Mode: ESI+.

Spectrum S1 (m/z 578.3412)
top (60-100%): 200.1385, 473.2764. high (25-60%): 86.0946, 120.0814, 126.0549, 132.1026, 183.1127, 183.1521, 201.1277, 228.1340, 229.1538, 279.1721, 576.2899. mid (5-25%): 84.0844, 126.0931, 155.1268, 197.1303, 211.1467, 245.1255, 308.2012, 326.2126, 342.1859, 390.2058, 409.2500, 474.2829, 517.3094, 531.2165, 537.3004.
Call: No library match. No formula scored well. By mass alone: 132.1026 C6H14NO2+, 120.0814 C8H10N+. Commonly read as 120.0814 (phenylalanine immonium), though other structures fit. Retention 3.1 min.

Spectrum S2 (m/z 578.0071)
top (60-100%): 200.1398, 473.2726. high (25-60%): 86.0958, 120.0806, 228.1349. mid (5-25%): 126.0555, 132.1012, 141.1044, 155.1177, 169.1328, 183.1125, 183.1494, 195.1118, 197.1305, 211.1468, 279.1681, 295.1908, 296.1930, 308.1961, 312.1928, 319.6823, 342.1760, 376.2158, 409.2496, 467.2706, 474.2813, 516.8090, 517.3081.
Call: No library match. No formula scored well. By mass alone: 126.0555 C6H8NO2+, 120.0806 C8H10N+, 86.0958 C5H12N+. Commonly read as 120.0806 (phenylalanine immonium), 86.0958 (leucine or isoleucine immonium), though other structures fit. Retention 3.0 min.

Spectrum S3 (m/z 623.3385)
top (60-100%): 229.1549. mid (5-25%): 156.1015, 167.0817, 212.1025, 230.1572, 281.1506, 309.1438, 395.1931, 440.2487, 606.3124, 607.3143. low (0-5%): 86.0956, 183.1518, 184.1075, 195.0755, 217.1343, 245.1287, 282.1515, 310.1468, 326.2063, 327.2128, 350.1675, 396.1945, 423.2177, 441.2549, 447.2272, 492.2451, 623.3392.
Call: Ion C29H47N6O9+, likely [M+H]+ of C29H46N6O9; structure open. Retention 2.9 min.
Fragment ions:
  m/z 86.0956 C5H12N+
  m/z 156.1015 C8H14NO2+
  m/z 167.0817 C8H11N2O2+
  m/z 212.1025 C9H14N3O3+
  m/z 229.1549 C11H21N2O3+
  m/z 395.1931 C18H27N4O6+
  m/z 440.2487 C20H34N5O6+
  m/z 606.3124 C29H44N5O9+
  m/z 623.3392 C29H47N6O9+ (precursor)

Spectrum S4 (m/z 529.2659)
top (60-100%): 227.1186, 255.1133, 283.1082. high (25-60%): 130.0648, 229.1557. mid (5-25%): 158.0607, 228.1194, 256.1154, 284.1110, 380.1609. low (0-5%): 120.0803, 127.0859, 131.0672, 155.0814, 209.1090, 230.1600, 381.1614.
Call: Ion formula probably C27H37N4O7+. This ion alone may not settle the call. Retention 3.0 min.
Fragment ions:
  m/z 130.0648 C9H8N+
  m/z 158.0607 C10H8NO+
  m/z 227.1186 C14H15N2O+
  m/z 229.1557 C11H21N2O3+
  m/z 255.1133 C15H15N2O2+
  m/z 283.1082 C16H15N2O3+

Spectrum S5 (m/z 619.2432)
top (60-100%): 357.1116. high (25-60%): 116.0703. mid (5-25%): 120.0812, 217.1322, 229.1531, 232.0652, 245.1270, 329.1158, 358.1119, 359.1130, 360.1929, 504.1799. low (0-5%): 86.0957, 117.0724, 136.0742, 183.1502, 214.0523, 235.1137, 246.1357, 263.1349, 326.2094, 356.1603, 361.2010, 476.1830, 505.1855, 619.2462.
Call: Ion formula probably C29H39N4O9S+. Retention 2.9 min.
Fragment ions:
  m/z 86.0957 C5H12N+
  m/z 116.0703 C5H10NO2+
  m/z 120.0812 C8H10N+
  m/z 217.1322 C13H17N2O+
  m/z 229.1531 C11H21N2O3+
  m/z 232.0652 C5H14NO9+
  m/z 245.1270 C14H17N2O2+
  m/z 357.1116 C15H21N2O6S+
  m/z 504.1799 C24H30N3O7S+
  m/z 619.2462 C29H39N4O9S+ (precursor)

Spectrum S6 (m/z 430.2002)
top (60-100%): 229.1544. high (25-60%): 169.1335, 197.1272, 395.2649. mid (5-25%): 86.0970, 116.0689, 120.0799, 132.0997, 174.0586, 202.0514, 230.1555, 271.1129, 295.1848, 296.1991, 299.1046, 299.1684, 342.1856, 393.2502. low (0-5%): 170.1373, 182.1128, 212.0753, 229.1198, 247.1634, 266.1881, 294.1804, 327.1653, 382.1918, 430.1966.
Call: Ion C19H32N3O6S+, likely [M+H]+ of C19H31N3O6S; structure open. Likely class: Carboxylic acids and derivatives. This scan alone may not settle the call. Retention 2.9 min.
Fragment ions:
  m/z 86.0970 C5H12N+
  m/z 120.0799 C8H10N+
  m/z 169.1335 C9H17N2O+
  m/z 174.0586 C7H12NO2S+
  m/z 197.1272 C10H17N2O2+
  m/z 202.0514 C8H12NO3S+
  m/z 229.1544 C11H21N2O3+
  m/z 247.1634 C11H23N2O4+
  m/z 271.1129 C17H19OS+
  m/z 294.1804 C15H24N3O3+
  m/z 299.1046 C13H19N2O4S+
  m/z 299.1684 C16H27O3S+
  m/z 342.1856 C16H28N3O3S+
  m/z 430.1966 C19H32N3O6S+ (precursor)

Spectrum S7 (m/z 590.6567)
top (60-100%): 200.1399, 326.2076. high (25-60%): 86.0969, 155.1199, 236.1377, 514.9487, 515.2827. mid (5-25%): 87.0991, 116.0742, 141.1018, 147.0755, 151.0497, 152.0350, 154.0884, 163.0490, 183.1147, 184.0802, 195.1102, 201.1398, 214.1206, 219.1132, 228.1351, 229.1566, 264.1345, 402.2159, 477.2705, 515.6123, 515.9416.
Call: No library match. No formula scored well. By mass alone: 147.0755 C5H11N2O3+, 86.0969 C5H12N+. Commonly read as 86.0969 (leucine or isoleucine immonium), though other structures fit. Retention 3.0 min.

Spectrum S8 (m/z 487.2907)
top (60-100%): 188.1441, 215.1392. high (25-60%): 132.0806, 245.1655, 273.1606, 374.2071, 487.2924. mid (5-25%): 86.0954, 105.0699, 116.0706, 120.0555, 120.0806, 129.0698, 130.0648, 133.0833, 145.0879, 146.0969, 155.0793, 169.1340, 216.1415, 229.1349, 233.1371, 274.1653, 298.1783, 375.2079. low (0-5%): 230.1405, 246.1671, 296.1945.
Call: Ion C26H39N4O5+, likely [M+H]+ of C26H38N4O5; structure open. Retention 2.9 min.
Fragment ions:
  m/z 86.0954 C5H12N+
  m/z 105.0699 C8H9+
  m/z 116.0706 C5H10NO2+
  m/z 120.0555 C6H6N3+
  m/z 120.0806 C8H10N+
  m/z 129.0698 C10H9+
  m/z 130.0648 C9H8N+
  m/z 132.0806 C9H10N+
  m/z 146.0969 C10H12N+
  m/z 169.1340 C9H17N2O+
  m/z 188.1441 C13H18N+
  m/z 215.1392 C10H19N2O3+
  m/z 233.1371 C11H21O5+
  m/z 245.1655 C15H21N2O+
  m/z 273.1606 C16H21N2O2+
  m/z 296.1945 C15H26N3O3+
  m/z 298.1783 C19H24NO2+
  m/z 374.2071 C20H28N3O4+
  m/z 487.2924 C26H39N4O5+ (precursor)

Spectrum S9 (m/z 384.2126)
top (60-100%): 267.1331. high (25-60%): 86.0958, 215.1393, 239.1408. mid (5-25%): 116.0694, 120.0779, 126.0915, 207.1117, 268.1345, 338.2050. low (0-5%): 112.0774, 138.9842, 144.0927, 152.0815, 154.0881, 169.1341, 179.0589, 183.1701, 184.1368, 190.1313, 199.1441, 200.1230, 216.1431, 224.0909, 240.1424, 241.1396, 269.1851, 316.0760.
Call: Ion formula probably C18H30N3O6+. This scan alone may not settle the call. Retention 2.9 min.
Fragment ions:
  m/z 86.0958 C5H12N+
  m/z 116.0694 C5H10NO2+
  m/z 126.0915 C7H12NO+
  m/z 199.1441 C10H19N2O2+
  m/z 207.1117 C11H15N2O2+
  m/z 215.1393 C10H19N2O3+
  m/z 267.1331 C13H19N2O4+
  m/z 338.2050 C17H28N3O4+

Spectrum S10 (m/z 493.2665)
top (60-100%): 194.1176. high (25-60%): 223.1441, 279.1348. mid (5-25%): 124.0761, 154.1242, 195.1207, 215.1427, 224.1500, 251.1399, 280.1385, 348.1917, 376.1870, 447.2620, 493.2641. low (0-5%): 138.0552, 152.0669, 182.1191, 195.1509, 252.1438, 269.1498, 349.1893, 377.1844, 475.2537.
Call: Ion C24H37N4O7+, likely [M+H]+ of C24H36N4O7; structure open. Retention 3.1 min.
Fragment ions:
  m/z 124.0761 C7H10NO+
  m/z 194.1176 C11H16NO2+
  m/z 215.1427 C15H19O+
  m/z 223.1441 C12H19N2O2+
  m/z 251.1399 C13H19N2O3+
  m/z 269.1498 C13H21N2O4+
  m/z 279.1348 C14H19N2O4+
  m/z 348.1917 C18H26N3O4+
  m/z 376.1870 C19H26N3O5+
  m/z 447.2620 C23H35N4O5+
  m/z 493.2641 C24H37N4O7+ (precursor)

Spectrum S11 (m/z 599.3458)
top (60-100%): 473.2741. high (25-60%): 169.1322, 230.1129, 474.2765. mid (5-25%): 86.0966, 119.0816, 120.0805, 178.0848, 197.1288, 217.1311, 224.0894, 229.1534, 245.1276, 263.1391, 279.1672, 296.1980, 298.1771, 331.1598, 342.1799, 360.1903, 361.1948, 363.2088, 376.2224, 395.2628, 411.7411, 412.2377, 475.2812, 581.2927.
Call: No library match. No formula scored well. By mass alone: 120.0805 C8H10N+, 86.0966 C5H12N+. Commonly read as 120.0805 (phenylalanine immonium), though other structures fit. Retention 2.9 min.

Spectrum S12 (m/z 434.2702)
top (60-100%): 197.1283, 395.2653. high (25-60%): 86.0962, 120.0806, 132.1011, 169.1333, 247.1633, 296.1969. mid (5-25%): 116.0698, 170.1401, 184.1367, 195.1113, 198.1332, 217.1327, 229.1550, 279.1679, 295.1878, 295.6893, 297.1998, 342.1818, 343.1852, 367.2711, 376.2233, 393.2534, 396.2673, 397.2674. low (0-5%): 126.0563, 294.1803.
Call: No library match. No formula scored well. By mass alone: 120.0806 C8H10N+, 116.0698 C5H10NO2+, 86.0962 C5H12N+. Commonly read as 120.0806 (phenylalanine immonium), 86.0962 (leucine or isoleucine immonium), though other structures fit. Retention 2.9 min.

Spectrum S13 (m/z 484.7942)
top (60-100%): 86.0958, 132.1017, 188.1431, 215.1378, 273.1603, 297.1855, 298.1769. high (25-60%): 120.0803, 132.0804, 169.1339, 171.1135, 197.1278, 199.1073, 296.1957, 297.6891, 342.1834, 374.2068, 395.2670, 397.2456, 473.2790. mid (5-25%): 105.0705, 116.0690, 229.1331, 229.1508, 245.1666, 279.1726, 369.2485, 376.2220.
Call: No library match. No formula scored well. By mass alone: 169.1339 C9H17N2O+, 132.0804 C9H10N+, 120.0803 C8H10N+, 116.0690 C5H10NO2+, 105.0705 C8H9+, 86.0958 C5H12N+. Commonly read as 120.0803 (phenylalanine immonium), 86.0958 (leucine or isoleucine immonium), though other structures fit. Retention 2.9 min.

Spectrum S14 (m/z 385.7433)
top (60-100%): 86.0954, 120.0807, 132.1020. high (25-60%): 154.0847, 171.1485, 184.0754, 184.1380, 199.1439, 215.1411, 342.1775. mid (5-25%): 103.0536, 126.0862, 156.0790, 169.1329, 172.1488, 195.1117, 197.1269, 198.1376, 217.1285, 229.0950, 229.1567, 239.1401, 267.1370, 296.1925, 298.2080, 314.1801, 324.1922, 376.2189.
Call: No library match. No formula scored well. By mass alone: 120.0807 C8H10N+, 103.0536 C8H7+, 86.0954 C5H12N+. Commonly read as 120.0807 (phenylalanine immonium), though other structures fit. Retention 2.9 min.

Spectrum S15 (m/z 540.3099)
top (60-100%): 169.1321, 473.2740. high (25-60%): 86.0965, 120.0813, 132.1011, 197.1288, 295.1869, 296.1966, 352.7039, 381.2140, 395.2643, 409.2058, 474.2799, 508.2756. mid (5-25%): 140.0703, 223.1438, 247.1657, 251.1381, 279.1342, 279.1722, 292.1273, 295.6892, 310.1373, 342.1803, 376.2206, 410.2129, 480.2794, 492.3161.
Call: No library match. No formula scored well. By mass alone: 120.0813 C8H10N+, 86.0965 C5H12N+. Commonly read as 120.0813 (phenylalanine immonium), 86.0965 (leucine or isoleucine immonium), though other structures fit. Retention 3.1 min.

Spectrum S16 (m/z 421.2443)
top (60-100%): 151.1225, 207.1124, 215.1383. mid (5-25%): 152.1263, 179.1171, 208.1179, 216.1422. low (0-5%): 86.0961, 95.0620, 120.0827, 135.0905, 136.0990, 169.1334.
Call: Ion C21H33N4O5+, likely [M+H]+ of C21H32N4O5; structure open. Likely class: Carboxylic acids and derivatives. Retention 2.9 min.
Fragment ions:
  m/z 151.1225 C9H15N2+
  m/z 169.1334 C9H17N2O+
  m/z 179.1171 C10H15N2O+
  m/z 207.1124 C11H15N2O2+
  m/z 215.1383 C10H19N2O3+

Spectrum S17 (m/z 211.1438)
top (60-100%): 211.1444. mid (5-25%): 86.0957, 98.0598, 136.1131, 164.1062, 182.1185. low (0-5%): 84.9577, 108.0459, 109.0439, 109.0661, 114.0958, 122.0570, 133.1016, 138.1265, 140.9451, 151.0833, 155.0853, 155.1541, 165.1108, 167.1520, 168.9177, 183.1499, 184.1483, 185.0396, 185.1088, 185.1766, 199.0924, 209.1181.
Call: Ion C11H19N2O2+, likely [M+H]+ of C11H18N2O2; structure open. Retention 3.1 min.

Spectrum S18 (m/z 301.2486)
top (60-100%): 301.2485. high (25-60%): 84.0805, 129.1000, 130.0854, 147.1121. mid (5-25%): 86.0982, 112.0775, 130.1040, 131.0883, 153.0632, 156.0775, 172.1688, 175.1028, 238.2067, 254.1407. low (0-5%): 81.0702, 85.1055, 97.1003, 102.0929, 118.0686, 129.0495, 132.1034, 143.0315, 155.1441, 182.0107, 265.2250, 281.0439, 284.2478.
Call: [M+H]+ of C16H32N2O3; a weak lead is Lys-C10:0, CCCCCCCCCC(=O)NC(CCCCN)C(=O)O or something close to it. Likely class: Carboxylic acids and derivatives. Retention 3.0 min.
Candidates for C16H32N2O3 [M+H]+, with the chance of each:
  Lys-C10:0, CCCCCCCCCC(=O)NC(CCCCN)C(=O)O 21%
  C10:0 N-Acyl Lysine, CCCCCCCCCC(=O)NCCCCC(N)C(=O)O 6%
  not listed 73%
Fragment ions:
  m/z 81.0702 C6H9+
  m/z 84.0805 C5H10N+
  m/z 97.1003 C7H13+
  m/z 130.0854 C6H12NO2+
  m/z 147.1121 C6H15N2O2+
  m/z 172.1688 C10H22NO+
  m/z 265.2250 C16H29N2O+
  m/z 301.2485 C16H33N2O3+ (precursor)

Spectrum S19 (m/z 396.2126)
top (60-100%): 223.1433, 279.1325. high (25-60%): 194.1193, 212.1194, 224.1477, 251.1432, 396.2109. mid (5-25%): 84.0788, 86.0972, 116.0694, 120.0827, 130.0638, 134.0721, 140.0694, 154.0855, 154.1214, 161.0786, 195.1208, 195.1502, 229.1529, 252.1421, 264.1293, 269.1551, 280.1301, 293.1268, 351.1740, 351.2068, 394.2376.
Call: Ion C19H30N3O6+, likely [M+H]+ of C19H29N3O6; structure open. This scan alone may not settle the call. Retention 3.0 min.
Fragment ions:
  m/z 86.0972 C5H12N+
  m/z 116.0694 C5H10NO2+
  m/z 130.0638 C9H8N+
  m/z 140.0694 C7H10NO2+
  m/z 154.0855 C8H12NO2+
  m/z 154.1214 C9H16NO+
  m/z 212.1194 C15H16O+•
  m/z 223.1433 C12H19N2O2+
  m/z 229.1529 C11H21N2O3+
  m/z 251.1432 C18H19O+
  m/z 252.1421 C10H22NO6+
  m/z 279.1325 C14H19N2O4+
  m/z 293.1268 C18H17N2O2+
  m/z 396.2109 C19H30N3O6+ (precursor)

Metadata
Source given for the study: Homo sapiens
Mass spectrometer: maXis
Sample: extract: SPE, 100% methanol elution; strain: Staphylococcus epidermidis SK135; method: C18 reverse phase, positive ESI, maXis Impact HD; medium: tryptic soy broth; material: culture supernatant; setting: aerobic
Title: HMP cultures full set
